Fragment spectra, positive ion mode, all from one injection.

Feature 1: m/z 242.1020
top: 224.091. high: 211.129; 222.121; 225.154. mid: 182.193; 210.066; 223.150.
Best ion formula, uncertain: C11H16NO5+. This scan alone may not settle the call. Retention 391 s.
Assigned peaks: 224.091 C11H14NO4+ (loss of H2O)

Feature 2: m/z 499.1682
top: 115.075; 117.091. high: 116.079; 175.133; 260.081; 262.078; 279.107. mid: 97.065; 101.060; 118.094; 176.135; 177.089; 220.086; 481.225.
Small ions: 117.091 C6H13O2+, 115.075 C6H11O2+, 97.065 C6H9O+. Retention 392 s.

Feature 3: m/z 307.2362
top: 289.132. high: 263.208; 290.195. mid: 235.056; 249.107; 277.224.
Best ion formula, uncertain: C18H31N2O2+. This scan alone may not settle the call. Some main peaks are unassigned, so the spectrum may be mixed. Retention 403 s.

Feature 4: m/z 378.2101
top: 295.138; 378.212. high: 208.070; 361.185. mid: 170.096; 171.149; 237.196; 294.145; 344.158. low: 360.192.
Losses from the precursor: NH3 to 361.185. Small ions: 171.149 C9H19N2O+, 170.096 C12H12N+. Candidate ion formulas, none certain: C16H29N5NaO4+, score 0.35. Retention 405 s.

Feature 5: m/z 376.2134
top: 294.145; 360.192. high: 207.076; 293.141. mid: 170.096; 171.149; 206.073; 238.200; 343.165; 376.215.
Best ion formula, uncertain: C21H31ClN3O+. This scan alone may not settle the call. Some main peaks are unassigned, so the spectrum may be mixed. Retention 405 s.

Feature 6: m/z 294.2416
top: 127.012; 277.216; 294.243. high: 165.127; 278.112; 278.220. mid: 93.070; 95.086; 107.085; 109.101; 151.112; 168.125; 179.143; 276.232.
The ion is C18H32NO2+. Retention 406 s.
Assigned peaks: 294.243 C18H32NO2+ (precursor) | 277.216 C18H29O2+ (loss of NH3) | 276.232 C18H30NO+ (loss of H2O) | 179.143 C12H19O+ (loss of C6H13NO) | 165.127 C11H17O+ (loss of C7H15NO) | 151.112 C10H15O+ (loss of C8H17NO) | 109.101 C8H13+ (loss of C10H19NO2) | 107.085 C8H11+ (loss of C10H21NO2) | 95.086 C7H11+ (loss of C11H21NO2) | 93.070 C7H9+

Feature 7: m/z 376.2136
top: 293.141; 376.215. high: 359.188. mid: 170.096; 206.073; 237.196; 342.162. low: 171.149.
C21H31ClN3O+; most likely C21H30ClN3O as [M+H]+. No structure assigned. Retention 409 s.
Assigned peaks: 376.215 C21H31ClN3O+ (precursor) | 359.188 C21H28ClN2O+ (loss of NH3) | 293.141 C16H22ClN2O+ (loss of C5H9N) | 237.196 C14H25N2O+ (loss of C7H6ClN) | 206.073 C12H13ClN+ (loss of C9H18N2O) | 171.149 C9H19N2O+ | 170.096 C12H12N+

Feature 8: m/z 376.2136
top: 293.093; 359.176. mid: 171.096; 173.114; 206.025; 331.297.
Best ion formula, uncertain: C21H31ClN3O+. This scan alone may not settle the call. Retention 409 s.

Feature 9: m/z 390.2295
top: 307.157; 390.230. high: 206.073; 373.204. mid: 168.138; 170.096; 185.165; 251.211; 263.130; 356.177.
Losses from the precursor: NH3 to 373.204. Candidate ion formulas, none certain: C22H33ClN3O+, score 0.55. Top candidate: [M+H]+ of C22H32ClN3O. Under C22H33ClN3O+: fragment formulas: 373.204 C22H30ClN2O+, 307.157 C17H24ClN2O+, 263.130 C15H20ClN2+, 251.211 C15H27N2O+, 206.073 C12H13ClN+, 185.165 C10H21N2O+, 170.096 C12H12N+, 168.138 C10H18NO+. Retention 412 s.

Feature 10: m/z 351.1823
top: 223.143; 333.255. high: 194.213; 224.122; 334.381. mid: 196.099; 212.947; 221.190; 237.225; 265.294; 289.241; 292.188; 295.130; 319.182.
The ion is C19H28ClN2O2+. This scan alone may not settle the call. Retention 414 s.

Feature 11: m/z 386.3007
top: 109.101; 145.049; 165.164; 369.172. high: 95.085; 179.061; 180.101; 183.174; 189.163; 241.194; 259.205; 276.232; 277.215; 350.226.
Small ions: 165.164 C12H21+, 109.101 C8H13+, 95.085 C7H11+. Retention 415 s.

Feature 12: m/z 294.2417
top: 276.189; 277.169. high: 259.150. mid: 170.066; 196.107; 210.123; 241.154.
The ion is C18H32NO2+. This scan alone may not settle the call. Some main peaks are unassigned, so the spectrum may be mixed. Retention 423 s.

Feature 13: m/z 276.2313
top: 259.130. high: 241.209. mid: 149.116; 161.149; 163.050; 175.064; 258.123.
The ion is C18H30NO+. This scan alone may not settle the call. Some main peaks are unassigned, so the spectrum may be mixed. Retention 424 s.

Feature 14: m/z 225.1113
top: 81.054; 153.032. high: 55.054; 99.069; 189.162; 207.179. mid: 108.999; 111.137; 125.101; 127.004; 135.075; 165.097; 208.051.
Best ion formula, uncertain: C12H17O4+. The call may need more than this one scan. Some main peaks are unassigned, so the spectrum may be mixed. Retention 427 s.

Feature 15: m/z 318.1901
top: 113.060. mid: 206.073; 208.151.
Best ion formula, uncertain: C15H28NO6+. This scan alone may not settle the call. Retention 432 s.
Assigned peaks: 113.060 C6H9O2+

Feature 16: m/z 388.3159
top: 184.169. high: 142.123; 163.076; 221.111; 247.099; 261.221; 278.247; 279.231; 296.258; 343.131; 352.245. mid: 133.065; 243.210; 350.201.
Small ions: 142.123 C8H16NO+. Retention 445 s.

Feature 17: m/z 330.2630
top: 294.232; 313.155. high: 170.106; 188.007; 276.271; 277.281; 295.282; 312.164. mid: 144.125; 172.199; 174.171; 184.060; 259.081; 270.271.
The ion is C18H36NO4+. This scan alone may not settle the call. Some main peaks are unassigned, so the spectrum may be mixed. Retention 453 s.

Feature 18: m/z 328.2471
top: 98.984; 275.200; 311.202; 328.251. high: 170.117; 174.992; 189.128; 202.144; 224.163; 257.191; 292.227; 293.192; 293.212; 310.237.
Best ion formula, uncertain: C18H34NO4+. This scan alone may not settle the call. Retention 457 s.

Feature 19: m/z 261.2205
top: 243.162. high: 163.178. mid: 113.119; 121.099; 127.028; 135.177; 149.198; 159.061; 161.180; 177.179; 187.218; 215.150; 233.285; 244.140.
The ion is C18H29O+. This scan alone may not settle the call. Some main peaks are unassigned, so the spectrum may be mixed. Retention 459 s.

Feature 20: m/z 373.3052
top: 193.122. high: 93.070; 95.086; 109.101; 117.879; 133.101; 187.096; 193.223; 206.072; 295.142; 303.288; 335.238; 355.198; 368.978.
Small ions: 133.101 C10H13+, 109.101 C8H13+, 95.086 C7H11+, 93.070 C7H9+. Retention 463 s.

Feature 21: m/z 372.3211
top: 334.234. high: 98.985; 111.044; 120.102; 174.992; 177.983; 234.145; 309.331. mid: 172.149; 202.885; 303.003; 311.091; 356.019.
Small ions: 120.102 C5H14NO2+, 111.044 C6H7O2+. Retention 464 s.

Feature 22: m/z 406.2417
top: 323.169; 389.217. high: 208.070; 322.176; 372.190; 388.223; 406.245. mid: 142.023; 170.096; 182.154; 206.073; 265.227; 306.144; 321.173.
Losses from the precursor: NH3 to 389.217. Small ions: 170.096 C12H12N+. Retention 467 s.

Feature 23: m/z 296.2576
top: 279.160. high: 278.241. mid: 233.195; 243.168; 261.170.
Best ion formula, uncertain: C18H34NO2+. Some main peaks are unassigned, so the spectrum may be mixed. Retention 471 s.

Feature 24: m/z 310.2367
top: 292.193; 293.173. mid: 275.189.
Best ion formula, uncertain: C18H32NO3+. This ion alone may not settle the call. Some main peaks are unassigned, so the spectrum may be mixed. Retention 472 s.

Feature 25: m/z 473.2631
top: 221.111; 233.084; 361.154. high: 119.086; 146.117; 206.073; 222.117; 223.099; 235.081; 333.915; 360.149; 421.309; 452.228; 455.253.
Losses from the precursor: H2O to 455.253. Small ions: 119.086 C9H11+. Retention 472 s.

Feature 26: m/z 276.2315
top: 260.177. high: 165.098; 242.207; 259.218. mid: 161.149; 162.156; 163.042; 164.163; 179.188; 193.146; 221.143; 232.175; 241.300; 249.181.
The ion is C18H30NO+. This scan alone may not settle the call. Some main peaks are unassigned, so the spectrum may be mixed. Retention 495 s.

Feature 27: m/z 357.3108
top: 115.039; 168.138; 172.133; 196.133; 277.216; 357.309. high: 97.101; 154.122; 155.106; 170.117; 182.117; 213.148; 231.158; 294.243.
Best ion formula, uncertain: C20H41N2O3+. The call may need more than this one scan. Retention 497 s.
Assigned peaks: 357.309 C20H41N2O3+ (precursor) | 294.243 C18H32NO2+ (loss of C2H9NO) | 213.148 C12H21O3+ (loss of C8H20N2) | 196.133 C11H18NO2+ (loss of C9H23NO) | 182.117 C10H16NO2+ (loss of C10H25NO) | 172.133 C9H18NO2+ (loss of C11H23NO) | 170.117 C9H16NO2+ (loss of C11H25NO) | 168.138 C10H18NO+ (loss of C10H23NO2) | 155.106 C9H15O2+ | 154.122 C9H16NO+ | 115.039 C5H7O3+ | 97.101 C7H13+
Candidates for C20H40N2O3 [M+H]+, with the chance of each: carboxymethyl-dimethyl-[3-(tridecanoylamino)propyl]azanium, CCCCCCCCCCCCC(=O)NCCC[N+](C)(C)CC(=O)[O-] (0.15) | 2,5-diaminopentanoic acid pentadecanoic acid, CCCCCCCCCCCCCCC(=O)NC(CCCN)C(=O)O (0.10) | other (0.75)

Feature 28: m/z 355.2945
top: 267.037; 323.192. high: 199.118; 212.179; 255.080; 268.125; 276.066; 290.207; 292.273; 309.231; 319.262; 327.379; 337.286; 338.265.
Best ion formula, uncertain: C20H39N2O3+. Some main peaks are unassigned, so the spectrum may be mixed. Retention 502 s.

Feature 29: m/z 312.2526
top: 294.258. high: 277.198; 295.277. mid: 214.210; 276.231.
The ion is C18H34NO3+. This scan alone may not settle the call. Some main peaks are unassigned, so the spectrum may be mixed. Retention 507 s.

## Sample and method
Organism or sample type: Mus musculus
Acquired on: LTQ Orbitrap Velos
Study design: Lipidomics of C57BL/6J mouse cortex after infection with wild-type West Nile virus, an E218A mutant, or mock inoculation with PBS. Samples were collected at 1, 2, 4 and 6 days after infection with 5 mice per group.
Run details: material: brain cortex; strain: C57BL/6J; treatment: West Nile virus E218A mutant; time: 6 days; method: LC-MS/MS lipidomics, positive mode, C18 150 mm; extract: MPLEx chloroform/methanol, lipid phase
Dataset: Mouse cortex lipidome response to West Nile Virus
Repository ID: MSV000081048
